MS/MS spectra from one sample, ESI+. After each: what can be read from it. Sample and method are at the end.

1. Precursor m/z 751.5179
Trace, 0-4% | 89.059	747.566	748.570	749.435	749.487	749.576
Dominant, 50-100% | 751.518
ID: Tentative composition C37H76NaO13+. This ion alone may not settle the call. RT 6.5 min.

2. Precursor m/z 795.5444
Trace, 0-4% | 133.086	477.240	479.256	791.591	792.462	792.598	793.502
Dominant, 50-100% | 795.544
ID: Tentative composition C39H80NaO14+. This ion alone may not settle the call. RT 6.5 min.

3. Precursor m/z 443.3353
Trace, 0-4% | 85.101 [C6H13+]	89.060	133.088	166.094	203.178	205.124	215.178	233.188	351.198	423.359	427.356	441.320	441.373
Minor, 4-15% | 165.091 [C10H13O2+]
Dominant, 50-100% | 443.335 [C23H48NaO6+ precursor]
ID: Likely formula C23H48O6 ([M+Na]+, ion C23H48NaO6+). This ion alone may not settle the call. RT 6.5 min.

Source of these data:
Source: Homo sapiens
MS platform: maXis
Preparation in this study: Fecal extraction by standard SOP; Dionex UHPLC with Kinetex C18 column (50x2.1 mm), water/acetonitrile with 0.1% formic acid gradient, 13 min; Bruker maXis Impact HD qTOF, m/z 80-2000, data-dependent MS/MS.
Material: feces
Data set: Danone fermentation study
MassIVE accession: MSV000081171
